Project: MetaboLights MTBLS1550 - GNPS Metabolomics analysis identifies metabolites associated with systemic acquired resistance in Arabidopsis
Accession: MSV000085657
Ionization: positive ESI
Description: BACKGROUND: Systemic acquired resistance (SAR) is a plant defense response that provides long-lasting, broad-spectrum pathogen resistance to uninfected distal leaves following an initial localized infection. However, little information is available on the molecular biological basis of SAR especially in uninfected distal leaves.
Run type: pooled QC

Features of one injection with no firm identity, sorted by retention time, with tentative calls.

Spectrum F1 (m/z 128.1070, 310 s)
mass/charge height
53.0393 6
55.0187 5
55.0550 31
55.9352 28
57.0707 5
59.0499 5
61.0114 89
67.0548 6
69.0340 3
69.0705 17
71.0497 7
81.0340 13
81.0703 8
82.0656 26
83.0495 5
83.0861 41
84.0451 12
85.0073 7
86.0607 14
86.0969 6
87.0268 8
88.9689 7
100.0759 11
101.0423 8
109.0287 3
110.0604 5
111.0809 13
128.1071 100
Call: The ion is C7H14NO+. (p = 0.95).
Annotated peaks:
  53.0393 C4H5+
  55.0187 C3H3O+
  55.0550 C4H7+
  57.0707 C4H9+
  59.0499 C3H7O+
  67.0548 C5H7+
  69.0705 C5H9+
  71.0497 C4H7O+
  81.0703 C6H9+
  82.0656 C5H8N+
  83.0495 C5H7O+
  83.0861 C6H11+
  84.0451 C4H6NO+
  86.0607 C4H8NO+
  86.0969 C5H12N+
  100.0759 C5H10NO+
  111.0809 C7H11O+
  128.1071 C7H14NO+ (precursor)
Candidates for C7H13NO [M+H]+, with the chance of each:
  Cyclohexanecarboxamide, NC(=O)C1CCCCC1 (11%)
  not listed (89%)

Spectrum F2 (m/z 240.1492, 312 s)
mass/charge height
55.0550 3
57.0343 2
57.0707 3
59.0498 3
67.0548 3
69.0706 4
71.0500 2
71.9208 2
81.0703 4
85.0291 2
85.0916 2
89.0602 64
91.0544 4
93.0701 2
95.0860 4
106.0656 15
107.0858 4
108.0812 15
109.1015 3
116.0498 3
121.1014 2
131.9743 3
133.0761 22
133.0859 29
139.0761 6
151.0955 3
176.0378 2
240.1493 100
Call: Ion formula probably C15H18N3+.

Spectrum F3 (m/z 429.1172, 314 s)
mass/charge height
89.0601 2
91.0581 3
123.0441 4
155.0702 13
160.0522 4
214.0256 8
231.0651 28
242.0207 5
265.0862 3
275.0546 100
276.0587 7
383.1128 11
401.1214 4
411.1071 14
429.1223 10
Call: Likely formula C22H20O9 ([M+H]+, ion C22H21O9+). (p = 0.82).
Annotated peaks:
  123.0441 C7H7O2+
  155.0702 C8H11O3+
  231.0651 C13H11O4+
  275.0546 C14H11O6+
  383.1128 C21H19O7+
  411.1071 C22H19O8+
  429.1223 C22H21O9+ (precursor)
Candidates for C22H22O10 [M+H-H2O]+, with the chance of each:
  COc1cc(C2c3c(cc(OC)c(O)c3OC)C=C(C(=O)O)C2C(=O)O)cc(OC)c1O (18%)
  not listed (82%)

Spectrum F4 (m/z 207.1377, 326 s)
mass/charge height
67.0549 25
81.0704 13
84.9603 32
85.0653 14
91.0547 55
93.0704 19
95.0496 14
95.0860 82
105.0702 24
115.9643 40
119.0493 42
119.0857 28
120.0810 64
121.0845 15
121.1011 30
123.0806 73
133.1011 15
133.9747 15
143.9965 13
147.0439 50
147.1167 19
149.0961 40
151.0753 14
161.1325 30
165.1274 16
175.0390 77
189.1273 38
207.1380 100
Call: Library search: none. No formula scored well. Precursor loses H2O to 189.1273, C2H2O to 165.1274, CH2O2 to 161.1325, C2H4O2 to 147.1167. By mass alone: 165.1274 C11H17O+, 161.1325 C12H17+, 149.0961 C10H13O+, 147.1167 C11H15+, 133.1011 C10H13+, 123.0806 C8H11O+, 121.1011 C9H13+, 119.0857 C9H11+, 105.0702 C8H9+, 95.0860 C7H11+, 95.0496 C6H7O+, 93.0704 C7H9+, 91.0547 C7H7+, 85.0653 C5H9O+, 81.0704 C6H9+, 67.0549 C5H7+.

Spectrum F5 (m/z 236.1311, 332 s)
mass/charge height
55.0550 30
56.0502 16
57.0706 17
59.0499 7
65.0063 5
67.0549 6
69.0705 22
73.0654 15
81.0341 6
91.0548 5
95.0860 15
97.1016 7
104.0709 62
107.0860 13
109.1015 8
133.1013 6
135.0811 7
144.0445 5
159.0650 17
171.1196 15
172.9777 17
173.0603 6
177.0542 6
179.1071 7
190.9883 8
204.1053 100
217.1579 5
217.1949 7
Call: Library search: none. No formula scored well. Precursor loses CH4O to 204.1053. By mass alone: 104.0709 C4H10NO2+, 97.1016 C7H13+, 73.0654 C4H9O+, 69.0705 C5H9+.

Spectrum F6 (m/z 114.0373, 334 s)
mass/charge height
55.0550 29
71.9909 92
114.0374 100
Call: [M+H]+ of C5H7NS, probably 3-Butenyl isothiocyanate, C=CCCN=C=S. (p = 0.79).
Annotated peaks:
  55.0550 C4H7+ (piece *CCC=C)
  71.9909 C2H2NS+
  114.0374 C5H8NS+ (precursor)
Candidates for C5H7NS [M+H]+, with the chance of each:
  3-Butenyl isothiocyanate, C=CCCN=C=S (79%)
  not listed (21%)

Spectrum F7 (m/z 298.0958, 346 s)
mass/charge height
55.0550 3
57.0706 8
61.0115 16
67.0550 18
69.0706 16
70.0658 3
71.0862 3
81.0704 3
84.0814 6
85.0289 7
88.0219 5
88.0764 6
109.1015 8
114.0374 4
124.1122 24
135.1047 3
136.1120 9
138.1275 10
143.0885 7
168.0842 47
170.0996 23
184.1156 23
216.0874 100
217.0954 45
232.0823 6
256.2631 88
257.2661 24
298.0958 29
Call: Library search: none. No formula scored well. By mass alone: 138.1275 C9H16N+, 136.1120 C9H14N+, 124.1122 C8H14N+, 109.1015 C8H13+, 88.0764 C4H10NO+, 85.0289 C4H5O2+, 84.0814 C5H10N+.

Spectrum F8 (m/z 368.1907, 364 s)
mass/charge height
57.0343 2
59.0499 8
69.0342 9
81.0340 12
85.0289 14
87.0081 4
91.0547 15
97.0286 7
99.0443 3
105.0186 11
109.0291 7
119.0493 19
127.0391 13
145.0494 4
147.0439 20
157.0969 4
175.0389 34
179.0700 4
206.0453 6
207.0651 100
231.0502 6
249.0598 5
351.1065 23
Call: Likely formula C15H26O9 ([M+NH4]+, ion C15H30NO9+). Class: Fatty Acyls. This scan alone may not settle the call. (p = 0.84).
Annotated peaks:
  59.0499 C3H7O+
  69.0342 C4H5O+
  81.0340 C5H5O+
  85.0289 C4H5O2+
  87.0081 C3H3O3+
  91.0547 C7H7+
  97.0286 C5H5O2+
  105.0186 C3H5O4+
  109.0291 C6H5O2+
  119.0493 C8H7O+
  127.0391 C6H7O3+
  145.0494 C6H9O4+
  147.0439 C9H7O2+
  175.0389 C10H7O3+
Candidates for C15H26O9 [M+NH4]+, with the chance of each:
  CCCCCCOC1OC(COC(=O)CC(=O)O)C(O)C(O)C1O (in silico) (14%)
  not listed (86%)

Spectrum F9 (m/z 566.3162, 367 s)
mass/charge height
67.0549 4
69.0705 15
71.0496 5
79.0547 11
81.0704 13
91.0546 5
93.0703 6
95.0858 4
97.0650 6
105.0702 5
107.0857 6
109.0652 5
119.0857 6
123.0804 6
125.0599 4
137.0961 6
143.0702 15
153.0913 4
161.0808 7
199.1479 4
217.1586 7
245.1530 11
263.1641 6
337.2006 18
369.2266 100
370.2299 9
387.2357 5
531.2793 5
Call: Likely formula C26H44O12 ([M+NH4]+, ion C26H48NO12+).

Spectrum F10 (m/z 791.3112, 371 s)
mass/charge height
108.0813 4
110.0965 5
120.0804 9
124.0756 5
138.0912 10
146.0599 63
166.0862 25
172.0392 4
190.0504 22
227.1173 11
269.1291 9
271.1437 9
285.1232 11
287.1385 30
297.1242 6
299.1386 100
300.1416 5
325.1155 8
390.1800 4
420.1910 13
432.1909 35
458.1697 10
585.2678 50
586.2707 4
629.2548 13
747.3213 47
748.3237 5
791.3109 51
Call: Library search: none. No formula scored well. By mass alone: 146.0599 C9H8NO+, 138.0912 C8H12NO+, 124.0756 C7H10NO+, 110.0965 C7H12N+.

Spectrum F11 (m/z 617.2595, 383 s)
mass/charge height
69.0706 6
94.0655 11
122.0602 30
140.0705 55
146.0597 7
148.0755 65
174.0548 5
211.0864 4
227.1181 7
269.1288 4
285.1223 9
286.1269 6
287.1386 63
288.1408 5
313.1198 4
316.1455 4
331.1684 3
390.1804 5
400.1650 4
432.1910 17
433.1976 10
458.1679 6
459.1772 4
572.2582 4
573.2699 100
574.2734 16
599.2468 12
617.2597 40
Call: Likely formula C33H36N4O8 ([M+H]+, ion C33H37N4O8+). (p = 0.98).
Annotated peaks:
  69.0706 C5H9+
  94.0655 C6H8N+
  122.0602 C7H8NO+
  140.0705 C7H10NO2+
  146.0597 C9H8NO+
  148.0755 C9H10NO+
  174.0548 C10H8NO2+
  227.1181 C14H15N2O+
  287.1386 C16H19N2O3+
  432.1910 C22H28N2O7+•
  433.1976 C22H29N2O7+
  459.1772 C23H27N2O8+
  617.2597 C33H37N4O8+ (precursor)

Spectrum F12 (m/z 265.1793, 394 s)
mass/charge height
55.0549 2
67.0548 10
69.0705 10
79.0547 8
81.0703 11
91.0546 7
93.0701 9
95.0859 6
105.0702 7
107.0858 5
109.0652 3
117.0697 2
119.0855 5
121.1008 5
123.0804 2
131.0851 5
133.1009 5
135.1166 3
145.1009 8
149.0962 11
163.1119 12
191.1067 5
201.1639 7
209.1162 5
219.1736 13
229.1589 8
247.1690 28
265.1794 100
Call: [M+H]+ of C16H24O3; best candidate, uncertain: dinor-OPDA, CCC=CCC1C(=O)C=CC1CCCCCC(=O)O. (p = 0.57).
Annotated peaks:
  55.0549 C4H7+
  67.0548 C5H7+
  69.0705 C5H9+
  79.0547 C6H7+
  81.0703 C6H9+
  91.0546 C7H7+
  93.0701 C7H9+
  95.0859 C7H11+
  105.0702 C8H9+
  107.0858 C8H11+
  109.0652 C7H9O+
  117.0697 C9H9+
  119.0855 C9H11+
  121.1008 C9H13+
  123.0804 C8H11O+
  131.0851 C10H11+
  133.1009 C10H13+
  135.1166 C10H15+
  145.1009 C11H13+
  149.0962 C10H13O+
  163.1119 C11H15O+
  191.1067 C12H15O2+
  201.1639 C15H21+
  229.1589 C16H21O+
  247.1690 C16H23O2+
  265.1794 C16H25O3+ (precursor)
Candidates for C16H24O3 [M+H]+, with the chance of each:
  dinor-OPDA, CCC=CCC1C(=O)C=CC1CCCCCC(=O)O (57%)
  not listed (43%)

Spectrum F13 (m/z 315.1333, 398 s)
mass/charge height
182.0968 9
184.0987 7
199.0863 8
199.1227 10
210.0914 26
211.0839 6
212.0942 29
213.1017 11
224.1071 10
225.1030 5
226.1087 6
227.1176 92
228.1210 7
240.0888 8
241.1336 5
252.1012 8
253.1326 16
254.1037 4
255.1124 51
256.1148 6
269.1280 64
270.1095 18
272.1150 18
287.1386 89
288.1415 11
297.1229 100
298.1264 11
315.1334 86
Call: The ion is C17H19N2O4+. (p = 1.00).
Annotated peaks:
  182.0968 C13H12N+
  199.0863 C12H11N2O+
  199.1227 C13H15N2+
  210.0914 C14H12NO+
  212.0942 C13H12N2O+•
  213.1017 C13H13N2O+
  224.1071 C15H14NO+
  225.1030 C14H13N2O+
  226.1087 C11H16NO4+
  227.1176 C14H15N2O+
  241.1336 C15H17N2O+
  255.1124 C15H15N2O2+
  269.1280 C16H17N2O2+
  287.1386 C16H19N2O3+
  315.1334 C17H19N2O4+ (precursor)

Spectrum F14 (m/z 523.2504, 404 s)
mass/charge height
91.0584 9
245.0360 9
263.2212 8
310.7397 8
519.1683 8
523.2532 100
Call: The ion is C25H40NaO10+. This ion alone may not settle the call.

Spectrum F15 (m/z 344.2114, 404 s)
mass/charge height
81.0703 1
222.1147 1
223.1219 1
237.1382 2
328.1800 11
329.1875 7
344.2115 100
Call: The ion is C23H26N3+.

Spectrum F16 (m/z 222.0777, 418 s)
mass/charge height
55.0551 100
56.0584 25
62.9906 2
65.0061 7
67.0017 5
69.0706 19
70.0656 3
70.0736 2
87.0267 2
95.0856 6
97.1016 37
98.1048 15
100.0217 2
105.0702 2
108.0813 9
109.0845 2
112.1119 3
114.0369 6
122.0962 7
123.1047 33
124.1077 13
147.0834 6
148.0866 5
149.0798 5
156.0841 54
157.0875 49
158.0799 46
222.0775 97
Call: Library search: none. No formula scored well. By mass alone: 108.0813 C7H10N+, 95.0856 C7H11+.

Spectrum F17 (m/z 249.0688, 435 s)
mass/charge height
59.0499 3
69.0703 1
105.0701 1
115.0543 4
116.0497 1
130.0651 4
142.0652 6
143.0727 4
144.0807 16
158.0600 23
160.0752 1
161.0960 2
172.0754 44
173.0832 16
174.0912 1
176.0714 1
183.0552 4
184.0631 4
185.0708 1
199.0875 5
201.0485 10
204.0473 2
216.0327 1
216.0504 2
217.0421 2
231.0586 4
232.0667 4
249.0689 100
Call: Likely formula C12H12N2O2S ([M+H]+, ion C12H13N2O2S+). (p = 0.88).
Annotated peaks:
  59.0499 C3H7O+
  115.0543 C9H7+
  130.0651 C9H8N+
  142.0652 C10H8N+
  144.0807 C10H10N+
  158.0600 C10H8NO+
  161.0960 C11H13O+
  172.0754 C11H10NO+
  173.0832 C11H11NO+•
  183.0552 C11H7N2O+
  199.0875 C12H11N2O+
  201.0485 C11H9N2S+
  204.0473 C11H10NOS+
  231.0586 C12H11N2OS+
  249.0689 C12H13N2O2S+ (precursor)

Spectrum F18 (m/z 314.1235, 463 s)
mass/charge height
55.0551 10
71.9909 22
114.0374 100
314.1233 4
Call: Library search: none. Tentative formulas, best first: C15H24NO2S2+ (score 0.87, explains 78%). If right, neutral C15H23NO2S2, [M+H]+. Assuming C15H24NO2S2+: fragment formulas: 114.0374 C5H8NS+, 71.9909 C2H2NS+, 55.0551 C4H7+.

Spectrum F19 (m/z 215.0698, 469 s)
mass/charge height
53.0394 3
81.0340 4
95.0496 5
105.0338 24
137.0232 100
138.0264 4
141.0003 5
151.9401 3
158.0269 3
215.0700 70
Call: [M+H]+ of C13H10O3, probably 2,4-Dihydroxybenzophenone, O=C(c1ccccc1)c1ccc(O)cc1O. Class: Benzene and substituted derivatives. (p = 0.72).
Annotated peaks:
  81.0340 C5H5O+
  95.0496 C6H7O+
  105.0338 C7H5O+ benzoyl
  137.0232 C7H5O3+ (piece *C(=O)c1ccc(O)cc1O)
  215.0700 C13H11O3+ (precursor)
Candidates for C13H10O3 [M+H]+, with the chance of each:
  2,4-Dihydroxybenzophenone, O=C(c1ccccc1)c1ccc(O)cc1O (72%)
  not listed (28%)
